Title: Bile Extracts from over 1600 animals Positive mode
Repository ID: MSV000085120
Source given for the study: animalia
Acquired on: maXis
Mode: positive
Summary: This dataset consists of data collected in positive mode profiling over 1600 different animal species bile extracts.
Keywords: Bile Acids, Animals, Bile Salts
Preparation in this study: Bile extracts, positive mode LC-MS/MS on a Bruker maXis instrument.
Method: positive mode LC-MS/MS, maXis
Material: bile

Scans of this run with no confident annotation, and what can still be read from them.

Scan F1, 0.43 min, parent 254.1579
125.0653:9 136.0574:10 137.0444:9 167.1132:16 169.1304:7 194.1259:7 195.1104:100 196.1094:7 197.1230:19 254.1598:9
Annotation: Tentative composition C10H24NO6+. The call may need more than this one scan.

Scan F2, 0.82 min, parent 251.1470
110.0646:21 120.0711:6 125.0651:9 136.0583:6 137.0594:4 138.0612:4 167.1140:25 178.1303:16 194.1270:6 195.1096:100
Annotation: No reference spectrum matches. Ranked ion formulas (unconfirmed): C10H20N4NaO2+ 0.13.

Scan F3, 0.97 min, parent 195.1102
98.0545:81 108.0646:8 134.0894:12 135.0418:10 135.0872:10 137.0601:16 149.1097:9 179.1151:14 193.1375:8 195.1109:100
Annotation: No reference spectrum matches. No confident formula.

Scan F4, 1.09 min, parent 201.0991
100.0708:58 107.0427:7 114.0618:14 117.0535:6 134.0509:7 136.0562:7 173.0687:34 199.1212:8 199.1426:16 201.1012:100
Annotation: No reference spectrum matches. No confident formula.

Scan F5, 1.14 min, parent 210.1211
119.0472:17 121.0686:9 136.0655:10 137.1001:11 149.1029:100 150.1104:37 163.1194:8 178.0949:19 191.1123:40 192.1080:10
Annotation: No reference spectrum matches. No confident formula. Losses from the precursor: CH4O to 178.0949.

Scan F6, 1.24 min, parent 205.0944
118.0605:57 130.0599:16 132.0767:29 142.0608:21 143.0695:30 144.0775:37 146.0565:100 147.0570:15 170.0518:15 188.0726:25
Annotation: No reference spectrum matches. No confident formula.

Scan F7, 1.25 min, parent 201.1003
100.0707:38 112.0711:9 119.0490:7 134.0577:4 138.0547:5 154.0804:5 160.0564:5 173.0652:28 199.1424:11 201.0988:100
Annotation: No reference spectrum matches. No confident formula.

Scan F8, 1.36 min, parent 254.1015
119.0403:15 120.0790:10[C8H10N+] 123.0413:14 136.0715:100 137.0742:10 152.1076:10 165.0986:18 193.1283:10 195.1106:18 211.1505:11
Annotation: Tentative composition C12H16NO5+.

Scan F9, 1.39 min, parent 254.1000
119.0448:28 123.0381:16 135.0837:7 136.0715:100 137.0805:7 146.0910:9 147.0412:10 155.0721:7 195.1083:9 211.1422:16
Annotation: Tentative composition C12H16NO5+. Likely class: Carboxylic acids and derivatives.

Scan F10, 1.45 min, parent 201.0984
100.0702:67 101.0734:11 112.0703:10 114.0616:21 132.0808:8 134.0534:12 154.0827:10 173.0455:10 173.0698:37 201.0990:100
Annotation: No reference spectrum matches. No confident formula. Small ions: 132.0808 C9H10N+.

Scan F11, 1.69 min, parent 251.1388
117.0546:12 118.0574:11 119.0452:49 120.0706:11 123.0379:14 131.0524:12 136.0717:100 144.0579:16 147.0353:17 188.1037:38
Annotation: C13H19N2O3+; most likely C13H18N2O3 as [M+H]+. No structure assigned. Some main peaks are unassigned, so the spectrum may be mixed.

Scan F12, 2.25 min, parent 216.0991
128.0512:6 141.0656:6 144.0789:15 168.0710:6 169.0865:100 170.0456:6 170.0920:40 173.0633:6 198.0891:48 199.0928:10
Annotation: Tentative composition C11H15NNaO2+. This ion alone may not settle the call.

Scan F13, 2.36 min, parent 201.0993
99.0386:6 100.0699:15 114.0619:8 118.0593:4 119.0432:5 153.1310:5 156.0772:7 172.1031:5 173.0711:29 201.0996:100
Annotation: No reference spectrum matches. No confident formula. Losses from the precursor: CH3NO to 156.0772.

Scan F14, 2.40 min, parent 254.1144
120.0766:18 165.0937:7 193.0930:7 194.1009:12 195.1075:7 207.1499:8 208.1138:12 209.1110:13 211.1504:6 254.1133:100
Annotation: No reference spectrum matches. No confident formula.

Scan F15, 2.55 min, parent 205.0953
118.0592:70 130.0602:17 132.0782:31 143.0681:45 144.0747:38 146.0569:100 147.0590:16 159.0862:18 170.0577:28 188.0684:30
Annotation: Tentative composition C11H13N2O2+. A better scan would help confirm this. Some main peaks are unassigned, so the spectrum may be mixed.

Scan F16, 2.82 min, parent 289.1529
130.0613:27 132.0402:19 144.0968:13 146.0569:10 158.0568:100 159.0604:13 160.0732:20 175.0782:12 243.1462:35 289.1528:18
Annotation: Tentative composition C16H21N2O3+. A better scan would help confirm this. Some main peaks are unassigned, so the spectrum may be mixed.

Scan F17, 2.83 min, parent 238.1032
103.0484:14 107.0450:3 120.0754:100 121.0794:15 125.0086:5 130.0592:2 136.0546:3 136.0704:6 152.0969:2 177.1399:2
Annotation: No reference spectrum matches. Ranked ion formulas (unconfirmed): C7H16N3O6+ 0.43. Small ions: 103.0484 C3H7N2O2+.

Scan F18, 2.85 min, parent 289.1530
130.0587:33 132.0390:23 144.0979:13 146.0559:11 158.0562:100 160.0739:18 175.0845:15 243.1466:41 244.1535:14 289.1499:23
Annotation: Tentative composition C16H21N2O3+. A better scan would help confirm this. Some main peaks are unassigned, so the spectrum may be mixed.

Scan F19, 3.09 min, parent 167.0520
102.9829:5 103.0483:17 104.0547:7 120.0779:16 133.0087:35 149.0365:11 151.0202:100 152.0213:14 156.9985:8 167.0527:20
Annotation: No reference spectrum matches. Ranked ion formulas (unconfirmed): C9H11OS+ 0.15. Small ions: 103.0483 C3H7N2O2+.

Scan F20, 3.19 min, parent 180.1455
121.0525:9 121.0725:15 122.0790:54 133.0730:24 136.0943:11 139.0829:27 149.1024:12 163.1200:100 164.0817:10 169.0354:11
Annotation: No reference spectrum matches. No confident formula. Losses from the precursor: CH5N to 149.1024, C3H9N to 121.0725. Small ions: 122.0790 C4H12NO3+.

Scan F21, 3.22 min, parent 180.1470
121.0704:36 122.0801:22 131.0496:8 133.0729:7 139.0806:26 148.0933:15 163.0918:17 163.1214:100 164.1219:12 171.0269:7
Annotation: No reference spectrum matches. No confident formula. Small ions: 163.1214 C10H15N2+, 122.0801 C4H12NO3+.

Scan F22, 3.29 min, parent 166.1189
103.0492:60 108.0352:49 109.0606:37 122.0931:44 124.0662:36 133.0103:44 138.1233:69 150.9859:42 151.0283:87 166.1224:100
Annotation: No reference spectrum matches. No confident formula. Losses from the precursor: CO to 138.1233.

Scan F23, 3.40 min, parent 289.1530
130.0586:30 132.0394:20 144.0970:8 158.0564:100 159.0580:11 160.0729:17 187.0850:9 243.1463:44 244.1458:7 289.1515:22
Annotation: Tentative composition C16H21N2O3+. A better scan would help confirm this. Some main peaks are unassigned, so the spectrum may be mixed.

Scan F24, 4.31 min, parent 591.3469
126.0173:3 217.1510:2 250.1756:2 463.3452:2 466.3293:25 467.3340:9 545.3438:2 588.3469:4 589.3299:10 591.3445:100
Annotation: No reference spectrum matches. No confident formula. Small ions: 126.0173 C5H4NO3+.

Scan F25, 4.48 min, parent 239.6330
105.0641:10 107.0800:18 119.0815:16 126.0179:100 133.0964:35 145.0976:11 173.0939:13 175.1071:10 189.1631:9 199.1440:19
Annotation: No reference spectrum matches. No confident formula.

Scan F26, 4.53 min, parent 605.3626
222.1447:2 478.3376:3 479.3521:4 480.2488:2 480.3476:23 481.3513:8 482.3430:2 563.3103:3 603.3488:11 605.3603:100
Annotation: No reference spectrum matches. Ranked ion formulas (unconfirmed): C29H53N2O11+ 0.10. Losses from the precursor: C3H6 to 563.3103.

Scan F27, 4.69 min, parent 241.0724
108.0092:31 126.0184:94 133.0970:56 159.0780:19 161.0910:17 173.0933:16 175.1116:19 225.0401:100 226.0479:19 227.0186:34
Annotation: Reads as siloxane background ion. A better scan would help confirm this.

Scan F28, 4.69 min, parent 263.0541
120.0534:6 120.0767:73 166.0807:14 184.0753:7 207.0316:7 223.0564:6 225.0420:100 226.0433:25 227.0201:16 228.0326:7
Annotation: Reads as siloxane background ion. A better scan would help confirm this.

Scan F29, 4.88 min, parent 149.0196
111.0386:13 112.0447:3 121.0243:98[C5H6NaO2+] 121.0727:3 122.0296:10 149.0186:100[C6H6NaO3+ precursor]
Annotation: Tentative composition C6H6NaO3+. May be an in-source fragment.

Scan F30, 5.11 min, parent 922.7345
381.3138:49[C27H41O+] 382.3194:17 397.3106:16 399.3246:100[C27H43O2+] 400.3306:24 415.3168:28[C27H43O3+] 417.3321:65[C27H45O3+] 418.3359:21 453.3543:17[C27H49O5+] 470.3853:22[C35H50+•]
Annotation: [2M+NH4]+ of C27H48O5; a weak lead is 5beta-Bufol, CC(CCCC(C)(O)CO)C1CCC2C3C(O)CC4CC(O)CCC4(C)C3CC(O)C12C or something close to it. Likely class: Steroids and steroid derivatives. This ion alone may not settle the call.
